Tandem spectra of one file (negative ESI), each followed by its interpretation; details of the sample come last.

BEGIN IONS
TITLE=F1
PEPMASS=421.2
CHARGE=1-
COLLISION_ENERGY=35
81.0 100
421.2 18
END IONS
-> Ion formula probably C20H37O7S-. A better scan would help confirm this. Retention time: 1.2 min.

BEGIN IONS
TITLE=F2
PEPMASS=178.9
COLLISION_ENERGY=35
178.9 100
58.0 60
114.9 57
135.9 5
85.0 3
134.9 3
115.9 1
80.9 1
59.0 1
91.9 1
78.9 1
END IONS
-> Likely inorganic or metal-containing ion. A better scan would help confirm this. Retention time: 1.3 min.

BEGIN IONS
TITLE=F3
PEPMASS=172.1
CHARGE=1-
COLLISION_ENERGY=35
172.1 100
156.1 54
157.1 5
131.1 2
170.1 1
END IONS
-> Ion formula probably C10H10N3-. A better scan would help confirm this. Retention time: 1.3 min.

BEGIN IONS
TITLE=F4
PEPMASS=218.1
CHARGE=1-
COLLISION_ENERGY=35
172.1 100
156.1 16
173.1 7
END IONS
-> Ion formula probably C11H12N3O2-. This ion alone may not settle the call. Retention time: 1.3 min.

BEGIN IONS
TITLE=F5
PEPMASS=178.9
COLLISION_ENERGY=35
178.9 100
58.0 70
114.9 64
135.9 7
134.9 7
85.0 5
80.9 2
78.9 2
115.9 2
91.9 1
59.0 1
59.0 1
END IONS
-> Likely inorganic or metal-containing ion. A better scan would help confirm this. Retention time: 1.5 min.

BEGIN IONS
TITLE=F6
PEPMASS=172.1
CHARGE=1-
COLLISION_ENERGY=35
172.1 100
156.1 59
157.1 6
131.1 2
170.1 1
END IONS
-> Ion formula probably C10H10N3-. A better scan would help confirm this. Retention time: 1.5 min.

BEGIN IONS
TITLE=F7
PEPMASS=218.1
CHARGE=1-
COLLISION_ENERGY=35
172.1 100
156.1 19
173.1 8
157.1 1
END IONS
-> Ion formula probably C11H12N3O2-. This ion alone may not settle the call. Retention time: 1.5 min.

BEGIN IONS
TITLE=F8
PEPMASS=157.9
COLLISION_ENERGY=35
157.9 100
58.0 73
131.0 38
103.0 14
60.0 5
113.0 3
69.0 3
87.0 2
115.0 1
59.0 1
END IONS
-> Likely inorganic or metal-containing ion. A better scan would help confirm this. Retention time: 1.6 min.

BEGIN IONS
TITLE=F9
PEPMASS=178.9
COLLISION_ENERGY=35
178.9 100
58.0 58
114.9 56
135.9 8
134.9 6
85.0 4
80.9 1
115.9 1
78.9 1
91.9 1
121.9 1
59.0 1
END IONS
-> Likely inorganic or metal-containing ion. A better scan would help confirm this. Retention time: 1.7 min.

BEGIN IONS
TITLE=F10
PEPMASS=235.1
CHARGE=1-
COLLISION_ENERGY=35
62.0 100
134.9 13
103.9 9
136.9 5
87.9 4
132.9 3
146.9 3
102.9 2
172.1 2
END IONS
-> Likely inorganic or metal-containing ion. A better scan would help confirm this. Retention time: 1.8 min.

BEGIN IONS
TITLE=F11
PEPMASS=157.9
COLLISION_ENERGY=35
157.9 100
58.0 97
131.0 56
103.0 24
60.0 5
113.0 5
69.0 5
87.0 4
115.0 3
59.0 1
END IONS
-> Likely inorganic or metal-containing ion. A better scan would help confirm this. Retention time: 1.9 min.

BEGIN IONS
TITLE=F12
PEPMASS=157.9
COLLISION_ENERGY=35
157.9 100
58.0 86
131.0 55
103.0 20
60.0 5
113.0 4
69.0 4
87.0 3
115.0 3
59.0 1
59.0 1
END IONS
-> Likely inorganic or metal-containing ion. A better scan would help confirm this. Retention time: 2.1 min.

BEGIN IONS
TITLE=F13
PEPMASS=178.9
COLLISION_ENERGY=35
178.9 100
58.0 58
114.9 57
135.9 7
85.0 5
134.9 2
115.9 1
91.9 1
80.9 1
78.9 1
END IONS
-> Likely inorganic or metal-containing ion. A better scan would help confirm this. Retention time: 2.1 min.

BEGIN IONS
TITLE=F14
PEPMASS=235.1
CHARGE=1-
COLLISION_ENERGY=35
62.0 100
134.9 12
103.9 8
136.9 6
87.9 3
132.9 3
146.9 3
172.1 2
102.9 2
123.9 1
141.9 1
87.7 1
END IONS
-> Likely inorganic or metal-containing ion. A better scan would help confirm this. Retention time: 2.2 min.

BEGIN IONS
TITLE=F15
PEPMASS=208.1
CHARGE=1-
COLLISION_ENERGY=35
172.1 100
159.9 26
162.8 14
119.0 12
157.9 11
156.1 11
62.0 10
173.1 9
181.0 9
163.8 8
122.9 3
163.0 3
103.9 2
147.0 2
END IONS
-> Ion formula probably C7H14NO4S-. This spectrum alone may not be enough to confirm it. Retention time: 2.2 min.

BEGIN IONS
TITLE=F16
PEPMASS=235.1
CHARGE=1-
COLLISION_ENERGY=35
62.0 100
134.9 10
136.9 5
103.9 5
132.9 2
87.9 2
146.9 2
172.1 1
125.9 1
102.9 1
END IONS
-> Likely inorganic or metal-containing ion. A better scan would help confirm this. Retention time: 2.6 min.

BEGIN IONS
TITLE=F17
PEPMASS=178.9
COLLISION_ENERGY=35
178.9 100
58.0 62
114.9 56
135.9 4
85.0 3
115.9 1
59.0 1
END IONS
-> Likely inorganic or metal-containing ion. A better scan would help confirm this. Retention time: 2.8 min.

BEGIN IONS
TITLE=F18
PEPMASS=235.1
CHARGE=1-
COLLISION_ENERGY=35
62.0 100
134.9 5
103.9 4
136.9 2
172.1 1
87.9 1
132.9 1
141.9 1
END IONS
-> Likely inorganic or metal-containing ion. A better scan would help confirm this. Retention time: 2.8 min.

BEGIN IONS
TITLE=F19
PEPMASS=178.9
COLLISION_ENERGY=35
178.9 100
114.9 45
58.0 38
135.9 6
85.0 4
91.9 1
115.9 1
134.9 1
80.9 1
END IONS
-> Likely inorganic or metal-containing ion. A better scan would help confirm this. Retention time: 3.0 min.

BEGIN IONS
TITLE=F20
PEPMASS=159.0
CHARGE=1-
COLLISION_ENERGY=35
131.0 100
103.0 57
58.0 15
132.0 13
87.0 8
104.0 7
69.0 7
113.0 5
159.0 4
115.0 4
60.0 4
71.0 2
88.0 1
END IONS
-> Likely inorganic or metal-containing ion. A better scan would help confirm this. Retention time: 3.0 min.

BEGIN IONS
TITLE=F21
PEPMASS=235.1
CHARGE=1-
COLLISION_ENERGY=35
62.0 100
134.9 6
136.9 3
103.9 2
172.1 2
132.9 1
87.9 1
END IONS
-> Likely inorganic or metal-containing ion. A better scan would help confirm this. Retention time: 3.2 min.

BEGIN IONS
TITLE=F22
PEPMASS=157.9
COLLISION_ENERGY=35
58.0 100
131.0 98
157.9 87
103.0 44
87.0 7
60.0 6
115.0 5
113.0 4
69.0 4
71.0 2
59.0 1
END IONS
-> Likely inorganic or metal-containing ion. A better scan would help confirm this. Retention time: 3.3 min.

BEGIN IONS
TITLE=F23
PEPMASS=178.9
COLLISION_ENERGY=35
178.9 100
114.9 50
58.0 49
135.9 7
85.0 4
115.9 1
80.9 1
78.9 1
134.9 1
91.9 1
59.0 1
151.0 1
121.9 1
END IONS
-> Likely inorganic or metal-containing ion. A better scan would help confirm this. Retention time: 3.4 min.

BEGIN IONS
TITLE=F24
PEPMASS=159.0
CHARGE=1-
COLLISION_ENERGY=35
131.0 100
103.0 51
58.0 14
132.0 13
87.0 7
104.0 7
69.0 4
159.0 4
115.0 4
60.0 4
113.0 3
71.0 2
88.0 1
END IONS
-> Likely inorganic or metal-containing ion. A better scan would help confirm this. Retention time: 3.4 min.

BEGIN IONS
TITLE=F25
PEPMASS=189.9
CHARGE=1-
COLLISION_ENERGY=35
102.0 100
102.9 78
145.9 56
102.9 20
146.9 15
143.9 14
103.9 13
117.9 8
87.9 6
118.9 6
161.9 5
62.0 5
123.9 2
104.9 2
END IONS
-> Likely inorganic or metal-containing ion. A better scan would help confirm this. Retention time: 3.4 min.

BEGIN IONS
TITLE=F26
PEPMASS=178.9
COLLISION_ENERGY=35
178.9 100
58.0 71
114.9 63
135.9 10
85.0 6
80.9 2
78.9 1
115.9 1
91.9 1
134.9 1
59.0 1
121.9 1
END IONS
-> Likely inorganic or metal-containing ion. A better scan would help confirm this. Retention time: 3.6 min.

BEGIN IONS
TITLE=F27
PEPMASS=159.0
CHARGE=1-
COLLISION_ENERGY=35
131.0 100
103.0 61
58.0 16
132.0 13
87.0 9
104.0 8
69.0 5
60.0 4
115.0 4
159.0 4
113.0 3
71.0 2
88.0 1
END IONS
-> Likely inorganic or metal-containing ion. A better scan would help confirm this. Retention time: 3.6 min.

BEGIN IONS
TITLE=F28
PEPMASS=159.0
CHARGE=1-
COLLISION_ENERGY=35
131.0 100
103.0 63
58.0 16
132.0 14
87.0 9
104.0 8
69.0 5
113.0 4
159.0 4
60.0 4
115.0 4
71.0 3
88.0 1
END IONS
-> Likely inorganic or metal-containing ion. A better scan would help confirm this. Retention time: 3.8 min.

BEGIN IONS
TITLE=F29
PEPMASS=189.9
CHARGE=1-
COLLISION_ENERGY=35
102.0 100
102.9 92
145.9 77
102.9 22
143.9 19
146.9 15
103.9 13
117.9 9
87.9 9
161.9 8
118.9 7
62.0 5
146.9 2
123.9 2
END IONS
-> Likely inorganic or metal-containing ion. A better scan would help confirm this. Retention time: 3.8 min.

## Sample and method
Mass spectrometer: Thermo Q Exactive Orbitrap
Run type: blank
Title: Metabolomic analysis of Axon Regeneration in Xenopus laevis Retina
